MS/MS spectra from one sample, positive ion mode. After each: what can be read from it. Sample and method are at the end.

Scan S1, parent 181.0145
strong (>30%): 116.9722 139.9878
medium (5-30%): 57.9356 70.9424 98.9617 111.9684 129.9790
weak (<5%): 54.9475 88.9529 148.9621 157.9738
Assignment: Reads as inorganic or metal-containing ion. Elutes at 12.2 min.

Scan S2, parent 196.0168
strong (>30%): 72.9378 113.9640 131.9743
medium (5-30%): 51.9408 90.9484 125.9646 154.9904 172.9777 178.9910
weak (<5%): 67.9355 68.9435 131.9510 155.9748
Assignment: Reads as inorganic or metal-containing ion. Elutes at 12.2 min.

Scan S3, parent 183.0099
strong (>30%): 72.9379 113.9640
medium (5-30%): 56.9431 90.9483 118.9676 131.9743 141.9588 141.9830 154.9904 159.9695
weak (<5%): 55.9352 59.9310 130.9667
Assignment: Reads as inorganic or metal-containing ion. Elutes at 12.3 min.

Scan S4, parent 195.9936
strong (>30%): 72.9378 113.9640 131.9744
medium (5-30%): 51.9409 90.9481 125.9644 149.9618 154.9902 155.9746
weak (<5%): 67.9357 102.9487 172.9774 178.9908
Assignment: Reads as inorganic or metal-containing ion. Elutes at 12.2 min.

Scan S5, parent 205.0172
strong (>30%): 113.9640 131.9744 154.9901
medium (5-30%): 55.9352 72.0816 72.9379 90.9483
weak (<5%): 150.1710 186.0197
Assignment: Reads as inorganic or metal-containing ion. Elutes at 12.2 min.

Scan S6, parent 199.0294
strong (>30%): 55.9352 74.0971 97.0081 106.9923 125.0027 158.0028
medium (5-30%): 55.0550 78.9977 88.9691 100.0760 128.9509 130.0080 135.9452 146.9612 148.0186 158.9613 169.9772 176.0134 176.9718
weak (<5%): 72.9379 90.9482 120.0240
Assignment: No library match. No confident formula. Elutes at 12.2 min.

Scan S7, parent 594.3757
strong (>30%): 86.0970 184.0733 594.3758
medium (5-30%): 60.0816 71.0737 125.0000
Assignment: Probably PC 21:1;O, C29H57NO9P, as [M]+. Elutes at 12.2 min.
Peak formulas, by exact mass: 594.3758: C29H57NO9P+ precursor; 184.0733: C5H15NO4P+; 125.0000: C2H6O4P+; 86.0970: C5H12N+; 60.0816: C3H10N+

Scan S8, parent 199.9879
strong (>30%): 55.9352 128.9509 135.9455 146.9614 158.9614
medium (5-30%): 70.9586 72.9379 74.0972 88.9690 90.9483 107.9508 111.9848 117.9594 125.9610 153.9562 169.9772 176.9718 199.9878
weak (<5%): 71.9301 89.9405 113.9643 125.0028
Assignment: Reads as inorganic or metal-containing ion. Elutes at 12.2 min.

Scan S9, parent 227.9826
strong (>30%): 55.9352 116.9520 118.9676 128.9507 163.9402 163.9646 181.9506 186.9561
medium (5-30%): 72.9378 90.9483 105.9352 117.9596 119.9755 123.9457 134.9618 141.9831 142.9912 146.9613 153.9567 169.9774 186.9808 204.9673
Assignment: Reads as inorganic or metal-containing ion. Elutes at 12.2 min.

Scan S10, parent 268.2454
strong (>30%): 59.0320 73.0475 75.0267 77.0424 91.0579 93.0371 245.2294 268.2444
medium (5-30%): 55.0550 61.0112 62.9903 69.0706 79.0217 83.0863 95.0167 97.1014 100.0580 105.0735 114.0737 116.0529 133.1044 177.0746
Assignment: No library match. No confident formula. Elutes at 12.2 min.

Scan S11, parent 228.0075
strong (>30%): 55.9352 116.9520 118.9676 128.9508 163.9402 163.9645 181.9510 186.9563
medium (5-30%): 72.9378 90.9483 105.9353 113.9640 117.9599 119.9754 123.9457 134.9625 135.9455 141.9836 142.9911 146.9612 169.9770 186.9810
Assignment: Reads as inorganic or metal-containing ion. Elutes at 12.3 min.

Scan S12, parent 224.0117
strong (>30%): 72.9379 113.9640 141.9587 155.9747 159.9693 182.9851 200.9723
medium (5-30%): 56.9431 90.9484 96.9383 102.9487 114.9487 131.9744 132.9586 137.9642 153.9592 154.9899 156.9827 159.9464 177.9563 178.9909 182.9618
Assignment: Reads as inorganic or metal-containing ion. Elutes at 12.2 min.

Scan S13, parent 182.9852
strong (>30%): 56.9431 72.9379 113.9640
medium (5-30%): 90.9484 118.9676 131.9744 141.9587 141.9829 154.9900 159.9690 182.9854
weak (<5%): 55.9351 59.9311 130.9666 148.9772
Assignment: Reads as inorganic or metal-containing ion. Elutes at 12.2 min.

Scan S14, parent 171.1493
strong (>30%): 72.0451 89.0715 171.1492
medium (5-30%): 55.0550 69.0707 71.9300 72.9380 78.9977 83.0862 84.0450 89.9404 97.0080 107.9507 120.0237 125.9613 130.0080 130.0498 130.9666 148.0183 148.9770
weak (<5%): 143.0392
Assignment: Likely formula C9H18N2O ([M+H]+, ion C9H19N2O+). Elutes at 12.3 min.
Ranked candidates for C9H18N2O [M+H]+: 0.42 3-Cyclohexyl-1,1-dimethylurea, CN(C)C(=O)NC1CCCCC1; 0.58 other
Peak formulas, by exact mass: 171.1492: C9H19N2O+ precursor; 89.0715: C3H9N2O+ loss of C6H10; 84.0450: C4H6NO+ loss of C5H13N; 83.0862: C6H11+ loss of C3H8N2O; 72.0451: C3H6NO+ loss of C6H13N; 69.0707: C5H9+; 55.0550: C4H7+

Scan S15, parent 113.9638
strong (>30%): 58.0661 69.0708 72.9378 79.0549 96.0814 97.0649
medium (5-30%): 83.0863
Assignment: Probably not a sample metabolite as such: iron adduct ion, FeC2H4NO+. This scan alone may not settle the call. Elutes at 12.2 min.

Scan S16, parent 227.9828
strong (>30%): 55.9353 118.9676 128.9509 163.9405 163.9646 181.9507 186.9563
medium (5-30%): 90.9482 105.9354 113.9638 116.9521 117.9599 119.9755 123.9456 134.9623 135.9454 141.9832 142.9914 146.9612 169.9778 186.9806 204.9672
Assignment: Reads as inorganic or metal-containing ion. Elutes at 12.3 min.

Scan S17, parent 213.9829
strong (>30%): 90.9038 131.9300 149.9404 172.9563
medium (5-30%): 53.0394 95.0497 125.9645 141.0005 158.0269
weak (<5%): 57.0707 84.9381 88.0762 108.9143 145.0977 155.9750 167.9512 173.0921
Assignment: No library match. No confident formula. Elutes at 12.3 min.

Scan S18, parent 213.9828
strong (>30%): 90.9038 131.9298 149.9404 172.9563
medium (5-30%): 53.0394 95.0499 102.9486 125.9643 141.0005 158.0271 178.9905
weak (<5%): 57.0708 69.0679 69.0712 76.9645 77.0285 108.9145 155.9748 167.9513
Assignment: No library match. No confident formula. Elutes at 12.2 min.

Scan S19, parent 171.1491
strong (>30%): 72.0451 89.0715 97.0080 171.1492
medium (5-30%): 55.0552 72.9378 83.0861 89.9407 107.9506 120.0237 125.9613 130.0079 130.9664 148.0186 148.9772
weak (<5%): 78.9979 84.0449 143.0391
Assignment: Likely formula C9H18N2O ([M+H]+, ion C9H19N2O+). Elutes at 12.2 min.
Ranked candidates for C9H18N2O [M+H]+: 0.43 3-Cyclohexyl-1,1-dimethylurea, CN(C)C(=O)NC1CCCCC1; 0.57 other
Peak formulas, by exact mass: 171.1492: C9H19N2O+ precursor; 89.0715: C3H9N2O+ loss of C6H10; 83.0861: C6H11+ loss of C3H8N2O; 72.0451: C3H6NO+ loss of C6H13N; 55.0552: C4H7+

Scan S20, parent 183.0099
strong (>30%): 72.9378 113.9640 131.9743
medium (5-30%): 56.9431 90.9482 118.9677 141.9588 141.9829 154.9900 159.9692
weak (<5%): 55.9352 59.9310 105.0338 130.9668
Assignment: Reads as inorganic or metal-containing ion. Elutes at 12.2 min.

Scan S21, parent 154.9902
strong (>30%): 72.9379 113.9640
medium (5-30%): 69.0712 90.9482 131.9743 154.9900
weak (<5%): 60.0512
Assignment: Reads as inorganic or metal-containing ion. Elutes at 12.2 min.

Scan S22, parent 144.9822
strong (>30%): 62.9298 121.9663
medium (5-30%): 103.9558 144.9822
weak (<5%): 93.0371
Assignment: Reads as inorganic or metal-containing ion. Elutes at 12.2 min.

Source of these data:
Acquired on: Q Exactive
Study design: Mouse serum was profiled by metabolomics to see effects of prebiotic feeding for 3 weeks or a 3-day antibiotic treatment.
Sample: run type: pooled QC
Title: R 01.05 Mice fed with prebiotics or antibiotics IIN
